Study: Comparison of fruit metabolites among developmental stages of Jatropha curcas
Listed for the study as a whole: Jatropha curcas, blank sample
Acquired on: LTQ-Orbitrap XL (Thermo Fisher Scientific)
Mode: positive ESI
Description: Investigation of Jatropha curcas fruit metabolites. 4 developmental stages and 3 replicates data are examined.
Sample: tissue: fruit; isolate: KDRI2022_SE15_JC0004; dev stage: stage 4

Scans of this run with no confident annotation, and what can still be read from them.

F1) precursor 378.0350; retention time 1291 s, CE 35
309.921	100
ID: Reads as inorganic or metal-containing ion. This scan alone may not settle the call.

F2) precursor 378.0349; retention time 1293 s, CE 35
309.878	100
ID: Reads as inorganic or metal-containing ion. This scan alone may not settle the call.

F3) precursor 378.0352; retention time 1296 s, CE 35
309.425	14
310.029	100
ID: Reads as inorganic or metal-containing ion. This scan alone may not settle the call.

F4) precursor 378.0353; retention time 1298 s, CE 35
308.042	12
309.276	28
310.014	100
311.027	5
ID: Reads as inorganic or metal-containing ion. This scan alone may not settle the call.

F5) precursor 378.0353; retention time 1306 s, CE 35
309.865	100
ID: Reads as inorganic or metal-containing ion. This scan alone may not settle the call.

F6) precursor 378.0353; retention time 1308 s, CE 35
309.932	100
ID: Reads as inorganic or metal-containing ion. This scan alone may not settle the call.

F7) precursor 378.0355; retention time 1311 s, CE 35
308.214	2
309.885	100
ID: Reads as inorganic or metal-containing ion. This scan alone may not settle the call.

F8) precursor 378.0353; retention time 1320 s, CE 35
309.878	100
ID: Reads as inorganic or metal-containing ion. This scan alone may not settle the call.

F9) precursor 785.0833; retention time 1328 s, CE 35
233.062	7	C16H9O2+
245.002	5
261.017	35
273.082	6
274.933	5
277.109	6
279.072	17
301.068	8	C16H13O6+
303.039	12
319.039	78
320.145	5
337.053	100
338.135	10
402.995	5
427.026	12
445.065	26
446.003	4
463.111	5
489.033	8
597.016	5
614.932	12
633.107	5
ID: Ion formula probably C34H25O22+. This scan alone may not settle the call.

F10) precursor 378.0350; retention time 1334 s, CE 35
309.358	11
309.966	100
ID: Reads as inorganic or metal-containing ion. This scan alone may not settle the call.

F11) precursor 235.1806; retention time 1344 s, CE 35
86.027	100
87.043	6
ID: Ion formula probably C14H23N2O+. Much of the strong signal is not assigned to this ion.

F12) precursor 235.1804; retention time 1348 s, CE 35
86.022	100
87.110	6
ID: Ion formula probably C14H23N2O+. Much of the strong signal is not assigned to this ion.

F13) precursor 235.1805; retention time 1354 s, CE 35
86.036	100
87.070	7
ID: Ion formula probably C14H23N2O+. Much of the strong signal is not assigned to this ion.

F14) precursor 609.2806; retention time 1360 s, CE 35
174.109	3
195.081	17	C14H11O+
196.160	6
236.077	7	C8H14NO7+
237.084	4
349.177	2
365.288	8
366.218	12
368.188	6
369.270	9
397.223	62	C21H33O7+
398.249	100	C28H32NO+
434.662	3
435.439	3
436.223	11
437.203	13
448.226	65	C31H30NO2+
449.240	88
577.246	6
578.229	32
592.260	6	C33H38NO9+ (loss of NH3)
593.275	4
ID: Tentatively Methoserpidine, COC(=O)C1C2CC3c4[nH]c5ccc(OC)cc5c4CCN3CC2CC(OC(=O)c2cc(OC)c(OC)c(OC)c2)C1OC or a related isomer (C33H40N2O9, [M+H]+). This scan alone may not settle the call.
Candidates for C33H40N2O9 [M+H]+, with the chance of each: Reserpine, COC(=O)C1C2CC3c4[nH]c5cc(OC)ccc5c4CCN3CC2CC(OC(=O)c2cc(OC)c(OC)c(OC)c2)C1OC 23%; Methoserpidine, COC(=O)C1C2CC3c4[nH]c5ccc(OC)cc5c4CCN3CC2CC(OC(=O)c2cc(OC)c(OC)c(OC)c2)C1OC 22%; other 55%

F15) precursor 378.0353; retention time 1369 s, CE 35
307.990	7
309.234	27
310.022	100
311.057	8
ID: Reads as inorganic or metal-containing ion. This scan alone may not settle the call.

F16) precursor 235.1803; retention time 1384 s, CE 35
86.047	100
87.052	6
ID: Ion formula probably C14H23N2O+.

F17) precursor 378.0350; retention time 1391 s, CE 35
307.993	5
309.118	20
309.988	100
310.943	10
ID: Reads as inorganic or metal-containing ion. This scan alone may not settle the call.

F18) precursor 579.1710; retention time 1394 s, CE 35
271.111	100	C20H15O+
272.127	10
432.977	9
ID: Ion formula probably C27H31O14+. This scan alone may not settle the call.
Candidates, with the chance of each: Rhoifolin, CC1OC(OC2C(Oc3cc(O)c4c(=O)cc(-c5ccc(O)cc5)oc4c3)OC(CO)C(O)C2O)C(O)C(O)C1O as [M+H]+ 21%; pelargonidin-3-O-rutinoside, CC1OC(OCC2OC(Oc3cc4c(O)cc(O)cc4[o+]c3-c3ccc(O)cc3)C(O)C(O)C2O)C(O)C(O)C1O as [M]+ 4%; other 75%

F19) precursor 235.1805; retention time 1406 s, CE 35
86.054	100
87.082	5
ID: Ion formula probably C14H23N2O+. Much of the strong signal is not assigned to this ion.

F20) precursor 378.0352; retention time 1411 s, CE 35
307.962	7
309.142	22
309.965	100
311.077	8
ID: Reads as inorganic or metal-containing ion. This scan alone may not settle the call.

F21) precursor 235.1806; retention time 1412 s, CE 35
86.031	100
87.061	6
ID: Ion formula probably C14H23N2O+. Much of the strong signal is not assigned to this ion.

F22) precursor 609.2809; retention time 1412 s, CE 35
195.097	17	C6H15N2O5+
196.128	6
224.038	3
236.104	9
237.205	3
302.222	2
353.907	3
365.240	9
366.160	13
368.188	7
369.240	10
397.223	57	C21H33O7+
398.243	100
435.464	3
436.405	8
437.328	11
448.170	57
449.204	92
577.319	5
578.320	36
592.216	4
593.231	4
ID: [M+H]+ of C33H40N2O9; best candidate, uncertain: Reserpine, COC(=O)C1C2CC3c4[nH]c5cc(OC)ccc5c4CCN3CC2CC(OC(=O)c2cc(OC)c(OC)c(OC)c2)C1OC. This scan alone may not settle the call.
Candidates for C33H40N2O9 [M+H]+, with the chance of each: Reserpine, COC(=O)C1C2CC3c4[nH]c5cc(OC)ccc5c4CCN3CC2CC(OC(=O)c2cc(OC)c(OC)c(OC)c2)C1OC 58%; Methoserpidine, COC(=O)C1C2CC3c4[nH]c5ccc(OC)cc5c4CCN3CC2CC(OC(=O)c2cc(OC)c(OC)c(OC)c2)C1OC 6%; other 36%
